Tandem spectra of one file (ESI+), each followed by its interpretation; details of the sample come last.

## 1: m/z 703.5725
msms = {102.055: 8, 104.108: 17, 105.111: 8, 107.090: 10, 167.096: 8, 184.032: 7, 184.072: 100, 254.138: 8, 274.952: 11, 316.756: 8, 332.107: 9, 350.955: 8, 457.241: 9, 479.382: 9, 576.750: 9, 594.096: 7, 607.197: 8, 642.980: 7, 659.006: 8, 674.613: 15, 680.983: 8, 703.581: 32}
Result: Tentative composition C39H80N2O6P+. Elutes at 7.3 min.

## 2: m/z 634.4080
msms = {86.098: 4, 95.045: 2, 113.136: 2, 125.000: (6, "C2H6O4P+"), 126.003: 2, 168.031: 2, 184.074: (100, "C5H15NO4P+"), 185.080: 6, 204.122: 2, 211.096: 2, 253.847: 2, 277.225: 3, 407.950: 2, 412.394: 2, 466.786: 2, 496.029: 2, 499.767: 2, 526.754: 2, 617.368: 2, 631.359: 2, 632.285: 2, 634.405: (32, "C32H61NO9P+ (precursor)")}
Result: Tentatively the lipid PS 26:0 (C32H62NO10P, [M+H-H2O]+). This scan alone may not settle the call. Elutes at 8.9 min.

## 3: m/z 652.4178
msms = {87.103: 2, 120.084: 2, 124.998: 4, 143.028: 2, 184.074: (100, "C5H15NO4P+"), 185.073: 2, 204.111: 2, 219.077: 2, 259.168: 10, 349.240: 3, 360.133: 2, 408.297: 3, 457.173: 2, 494.723: 3, 496.430: 2, 531.652: 2, 559.686: 2, 629.229: 2, 631.888: 2, 649.594: 3, 650.435: 9, 652.423: (20, "C32H63NO10P+ (precursor)")}
Result: C32H63NO10P+; most likely C32H62NO10P as [M+H]+. No structure assigned. Class: Glycerophospholipids. Elutes at 9.6 min.

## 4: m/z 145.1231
msms = {75.045: (9, "C3H7O2+ (loss of C5H10)"), 79.021: 7, 83.945: 9, 84.962: 10, 85.943: 9, 89.060: 98, 98.989: 8, 103.079: 6, 104.007: 8, 107.053: 7, 109.102: (9, "C8H13+ (loss of 2 H2O)"), 112.019: 12, 118.063: 3, 122.019: 3, 127.120: 8, 134.068: 14, 142.021: 8, 145.123: (100, "C8H17O2+ (precursor)")}
Result: C8H17O2+; most likely C8H16O2 as [M+H]+. No structure assigned. Elutes at 5.8 min.
Candidates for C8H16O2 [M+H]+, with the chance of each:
- octanoate, CCCCCCCC(=O)O, p=36%
- Methyl heptanoate, CCCCCCC(=O)OC, p=8%
- something else, p=56%

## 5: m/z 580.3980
msms = {86.101: 6, 184.028: 6, 184.074: (100, "C5H15NO4P+"), 185.078: 13, 188.921: 7, 204.951: 5, 237.181: 5, 254.100: 5, 269.842: 4, 275.129: (5, "C16H19O4+"), 277.065: 5, 282.807: 5, 287.938: 4, 336.869: 4, 393.855: 5, 395.669: 5, 396.332: 5, 454.132: 4, 465.356: 5, 533.834: 5, 537.818: 5, 580.396: (49, "C29H59NO8P+ (precursor)")}
Result: C29H59NO8P+; most likely C29H58NO8P as [M+H]+. No structure assigned. Class: Glycerophospholipids. Elutes at 8.7 min.

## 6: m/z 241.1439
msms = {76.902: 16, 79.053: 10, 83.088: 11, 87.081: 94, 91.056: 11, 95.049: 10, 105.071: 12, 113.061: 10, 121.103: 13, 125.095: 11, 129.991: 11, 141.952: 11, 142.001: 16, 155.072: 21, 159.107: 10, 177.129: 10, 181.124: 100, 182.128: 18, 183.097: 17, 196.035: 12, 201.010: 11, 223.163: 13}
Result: Neutral losses: C2H4O2 to 181.124, CH2O2 + H2O to 177.129. Fragments with one fitting formula: 105.071 C8H9+, 87.081 C5H11O+. Elutes at 6.3 min.

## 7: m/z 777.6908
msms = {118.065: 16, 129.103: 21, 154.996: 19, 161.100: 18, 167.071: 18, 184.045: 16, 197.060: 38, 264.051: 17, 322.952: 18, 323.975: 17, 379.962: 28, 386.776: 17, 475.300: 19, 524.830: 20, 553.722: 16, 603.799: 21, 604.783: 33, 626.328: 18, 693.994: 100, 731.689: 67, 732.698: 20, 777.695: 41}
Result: Neutral losses: CH2O2 to 731.689. Fragments with one fitting formula: 129.103 C6H13N2O+, 118.065 C8H8N+. Elutes at 5.3 min.

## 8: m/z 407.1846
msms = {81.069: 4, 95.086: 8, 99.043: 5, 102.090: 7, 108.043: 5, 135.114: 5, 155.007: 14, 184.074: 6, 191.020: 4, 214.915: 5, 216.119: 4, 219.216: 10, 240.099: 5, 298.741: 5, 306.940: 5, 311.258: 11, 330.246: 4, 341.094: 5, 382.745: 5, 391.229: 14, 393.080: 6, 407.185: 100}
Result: Fragments with one fitting formula: 95.086 C7H11+, 81.069 C6H9+. Elutes at 7.9 min.

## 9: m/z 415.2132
msms = {85.101: (8, "C6H13+"), 119.040: 8, 119.085: (100, "C9H11+"), 120.091: 22, 135.080: (20, "C9H11O+"), 140.078: 8, 163.114: 8, 201.099: 9, 244.948: 10, 246.916: 9, 255.126: 10, 300.252: 8, 308.933: 8, 319.788: 11, 321.205: 7, 331.106: 10, 340.270: 7, 340.929: 8, 352.902: 10, 355.145: 10, 372.198: 7, 397.325: 14}
Result: Tentative composition C24H31O6+. Elutes at 6.5 min.

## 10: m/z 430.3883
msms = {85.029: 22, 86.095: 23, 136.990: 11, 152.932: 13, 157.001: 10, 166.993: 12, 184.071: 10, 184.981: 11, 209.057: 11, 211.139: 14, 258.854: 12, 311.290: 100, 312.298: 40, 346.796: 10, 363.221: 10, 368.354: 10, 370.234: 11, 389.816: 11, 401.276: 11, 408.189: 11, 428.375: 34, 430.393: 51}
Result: Tentative composition C25H52NO4+. This scan alone may not settle the call. Much of the strong signal is not assigned to this ion. Elutes at 9.1 min.

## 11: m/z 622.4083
msms = {86.096: 2, 102.957: 1, 125.000: (7, "C2H6O4P+"), 184.074: (100, "C5H15NO4P+"), 185.076: 7, 186.077: 1, 227.923: 1, 245.936: 3, 248.928: 1, 287.951: 1, 331.955: 1, 540.006: 2, 558.027: 2, 578.693: 1, 619.392: 1, 619.437: 6, 620.450: 2, 622.409: (46, "C31H61NO9P+ (precursor)")}
Result: Tentatively the lipid PC 23:1;O (C31H60NO9P, [M+H]+). This scan alone may not settle the call. Elutes at 9.3 min.

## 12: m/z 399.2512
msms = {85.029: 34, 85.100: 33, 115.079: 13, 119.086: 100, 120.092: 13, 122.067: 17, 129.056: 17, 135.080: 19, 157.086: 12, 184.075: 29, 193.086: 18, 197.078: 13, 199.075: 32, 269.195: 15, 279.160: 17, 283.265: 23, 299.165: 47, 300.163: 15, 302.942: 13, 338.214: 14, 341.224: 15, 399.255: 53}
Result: Fragments with one fitting formula: 119.086 C9H11+, 85.029 C4H5O2+. Elutes at 8.3 min.

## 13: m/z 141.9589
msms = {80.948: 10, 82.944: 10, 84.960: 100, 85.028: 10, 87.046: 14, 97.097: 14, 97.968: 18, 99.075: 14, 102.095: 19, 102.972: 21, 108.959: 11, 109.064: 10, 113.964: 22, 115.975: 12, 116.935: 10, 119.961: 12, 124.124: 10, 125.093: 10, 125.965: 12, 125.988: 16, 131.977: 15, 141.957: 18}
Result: Neutral losses: CO to 113.964. Elutes at 5.4 min.

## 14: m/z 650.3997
msms = {86.100: 6, 124.971: (4, "CHO7+"), 162.948: 5, 166.065: (4, "C12H8N+"), 184.073: (100, "C5H15NO4P+"), 185.080: 7, 221.054: 5, 227.128: (5, "C12H19O4+"), 266.180: 4, 271.113: (6, "C20H15O+"), 300.158: (7, "C11H27NO6P+"), 305.978: 5, 311.105: (5, "C15H20O5P+"), 315.859: 5, 440.112: 12, 465.772: 5, 529.668: 6, 538.577: 5, 573.135: 5, 648.376: 8, 648.421: 23, 650.403: (35, "C32H61NO10P+ (precursor)")}
Result: Tentative composition C32H61NO10P+. This scan alone may not settle the call. Elutes at 8.6 min.

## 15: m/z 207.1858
msms = {80.949: 15, 95.086: (6, "C7H11+"), 96.081: (8, "C6H10N+"), 111.117: (50, "C8H15+ (loss of C5H8N2)"), 112.118: 6, 115.034: 6, 125.988: 25, 135.048: 8, 138.129: (65, "C9H16N+ (loss of C4H7N)"), 143.084: 5, 148.937: 9, 161.992: 4, 163.156: 5, 165.139: (100, "C10H17N2+ (loss of C3H6)"), 166.145: 13, 183.149: 89, 184.155: 11, 186.121: 8, 189.030: 5, 189.073: 8, 202.171: 7, 207.183: 4}
Result: C13H23N2+; most likely C13H22N2 as [M+H]+. No structure assigned. This scan alone may not settle the call. Elutes at 5.3 min.

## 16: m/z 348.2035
msms = {111.079: 6, 113.035: 7, 113.061: (100, "C6H9O2+"), 114.068: 9, 122.003: 8, 184.938: 6, 188.974: 6, 207.037: 7, 223.016: 7, 223.171: (7, "C14H23O2+"), 225.044: 6, 229.070: 6, 229.990: 7, 251.022: 6, 251.075: 9, 263.983: 7, 270.112: 6, 274.971: 7, 284.943: 5, 312.368: 7, 320.918: 7, 325.131: 7}
Result: Tentative composition C16H30NO7+. This scan alone may not settle the call. Elutes at 5.9 min.

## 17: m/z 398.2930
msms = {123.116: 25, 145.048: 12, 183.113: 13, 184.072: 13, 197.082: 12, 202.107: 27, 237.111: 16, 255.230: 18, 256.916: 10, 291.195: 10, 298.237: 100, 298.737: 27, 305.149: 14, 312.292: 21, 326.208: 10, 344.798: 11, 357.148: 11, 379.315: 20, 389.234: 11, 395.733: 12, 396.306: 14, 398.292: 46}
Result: Neutral losses: C3H2O3 to 312.292. Elutes at 7.4 min.

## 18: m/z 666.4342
msms = {86.097: 3, 104.106: 1, 125.001: (6, "C2H6O4P+"), 184.074: (100, "C5H15NO4P+"), 185.076: 7, 666.434: (54, "C33H65NO10P+ (precursor)")}
Result: Probably PC 25:1;O2, C33H64NO10P, as [M+H]+. Elutes at 8.7 min.

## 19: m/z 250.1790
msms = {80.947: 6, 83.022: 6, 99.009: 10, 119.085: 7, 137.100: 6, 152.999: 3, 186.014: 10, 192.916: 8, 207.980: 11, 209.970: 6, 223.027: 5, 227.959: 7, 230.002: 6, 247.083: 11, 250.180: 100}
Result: Tentative composition C13H25NNaO2+. Another ion of the same compound would help confirm this. Elutes at 5.6 min.

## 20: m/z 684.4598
msms = {86.095: 5, 104.110: 8, 180.923: 4, 184.031: 5, 184.075: (100, "C5H15NO4P+"), 189.971: 4, 225.077: (5, "C11H13O5+"), 277.199: 4, 336.847: 4, 367.273: 6, 408.272: 5, 429.125: 5, 475.339: 5, 487.794: 4, 494.752: 5, 498.059: 4, 503.315: (5, "C26H48O7P+"), 612.628: 5, 640.014: 4, 681.445: 5, 682.453: 6, 684.459: 28}
Result: Tentative composition C37H67NO8P+. Elutes at 9.0 min.

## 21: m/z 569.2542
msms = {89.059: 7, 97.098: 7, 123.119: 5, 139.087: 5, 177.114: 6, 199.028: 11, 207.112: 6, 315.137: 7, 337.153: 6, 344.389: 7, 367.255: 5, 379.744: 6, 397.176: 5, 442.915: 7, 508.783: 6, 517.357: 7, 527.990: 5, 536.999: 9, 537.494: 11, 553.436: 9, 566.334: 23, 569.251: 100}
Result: Fragments with one fitting formula: 89.059 C4H9O2+. Possible markers: 89.059 (polyethylene glycol unit). Elutes at 9.5 min.

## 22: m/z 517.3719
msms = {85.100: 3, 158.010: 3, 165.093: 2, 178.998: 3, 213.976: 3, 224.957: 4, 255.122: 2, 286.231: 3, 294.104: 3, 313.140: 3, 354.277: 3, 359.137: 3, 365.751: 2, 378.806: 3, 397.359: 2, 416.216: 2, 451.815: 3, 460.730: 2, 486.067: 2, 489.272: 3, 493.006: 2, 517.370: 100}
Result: Tentative composition C26H54NaO8+. Another ion of the same compound would help confirm this. Elutes at 9.0 min.

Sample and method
Source: Homo sapiens
Instrument: maXis 4G
Preparation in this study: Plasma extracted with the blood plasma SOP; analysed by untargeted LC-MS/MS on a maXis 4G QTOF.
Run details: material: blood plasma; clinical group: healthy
Dataset: Nobel twin study blood plasma
Repository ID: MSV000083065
